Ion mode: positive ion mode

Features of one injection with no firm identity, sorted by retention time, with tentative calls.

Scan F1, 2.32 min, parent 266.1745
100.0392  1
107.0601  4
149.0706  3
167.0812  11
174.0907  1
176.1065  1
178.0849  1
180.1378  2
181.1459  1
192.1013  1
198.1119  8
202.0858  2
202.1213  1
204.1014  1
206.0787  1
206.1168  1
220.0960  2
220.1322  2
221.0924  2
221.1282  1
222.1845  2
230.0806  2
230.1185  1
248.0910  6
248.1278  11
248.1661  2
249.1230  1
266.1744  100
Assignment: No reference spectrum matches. No confident formula. By mass alone: 100.0392 C4H6NO2+.

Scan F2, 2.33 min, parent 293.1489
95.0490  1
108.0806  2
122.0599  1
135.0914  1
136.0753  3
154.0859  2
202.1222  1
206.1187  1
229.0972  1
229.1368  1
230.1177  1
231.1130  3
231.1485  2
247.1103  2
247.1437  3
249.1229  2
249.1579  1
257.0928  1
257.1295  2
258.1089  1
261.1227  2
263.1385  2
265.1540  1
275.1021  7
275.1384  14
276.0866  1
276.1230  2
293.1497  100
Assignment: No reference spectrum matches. No confident formula. By mass alone: 154.0859 C8H12NO2+, 136.0753 C8H10NO+, 135.0914 C8H11N2+, 122.0599 C7H8NO+, 108.0806 C7H10N+, 95.0490 C6H7O+.

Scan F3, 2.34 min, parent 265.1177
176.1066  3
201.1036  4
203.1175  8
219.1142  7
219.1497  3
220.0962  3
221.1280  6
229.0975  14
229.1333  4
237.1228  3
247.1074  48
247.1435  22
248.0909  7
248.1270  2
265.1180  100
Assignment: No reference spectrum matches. No confident formula.

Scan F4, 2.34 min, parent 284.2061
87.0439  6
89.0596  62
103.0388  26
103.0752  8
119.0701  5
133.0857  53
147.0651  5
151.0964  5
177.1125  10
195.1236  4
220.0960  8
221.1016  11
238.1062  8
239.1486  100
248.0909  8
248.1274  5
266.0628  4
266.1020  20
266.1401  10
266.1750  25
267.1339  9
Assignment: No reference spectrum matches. No confident formula. By mass alone: 151.0964 C6H15O4+.

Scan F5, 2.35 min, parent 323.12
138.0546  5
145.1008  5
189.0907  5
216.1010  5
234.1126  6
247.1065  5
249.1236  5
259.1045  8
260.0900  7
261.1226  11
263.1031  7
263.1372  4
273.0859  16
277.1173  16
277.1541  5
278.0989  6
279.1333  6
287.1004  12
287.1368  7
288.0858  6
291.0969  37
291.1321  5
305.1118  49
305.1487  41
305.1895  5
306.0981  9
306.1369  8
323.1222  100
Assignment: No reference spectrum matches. No confident formula. By mass alone: 138.0546 C7H8NO2+.

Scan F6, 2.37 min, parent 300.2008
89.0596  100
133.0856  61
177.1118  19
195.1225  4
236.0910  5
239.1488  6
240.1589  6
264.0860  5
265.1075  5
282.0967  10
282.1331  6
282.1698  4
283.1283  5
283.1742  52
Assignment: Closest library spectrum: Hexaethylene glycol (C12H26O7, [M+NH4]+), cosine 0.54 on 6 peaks; too weak to name it. No confident formula. By mass alone: 89.0596 C4H9O2+.

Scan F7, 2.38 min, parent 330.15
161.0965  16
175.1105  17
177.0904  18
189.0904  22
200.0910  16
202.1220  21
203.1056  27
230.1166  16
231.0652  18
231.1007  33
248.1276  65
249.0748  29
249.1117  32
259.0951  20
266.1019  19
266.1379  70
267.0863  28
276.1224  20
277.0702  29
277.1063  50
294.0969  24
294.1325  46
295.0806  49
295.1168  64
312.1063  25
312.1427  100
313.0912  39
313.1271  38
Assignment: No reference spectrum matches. No confident formula.

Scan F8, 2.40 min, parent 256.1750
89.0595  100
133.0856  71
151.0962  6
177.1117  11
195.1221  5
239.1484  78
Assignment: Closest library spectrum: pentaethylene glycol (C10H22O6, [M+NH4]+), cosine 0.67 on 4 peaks; too weak to name it. No confident formula. By mass alone: 151.0962 C6H15O4+.
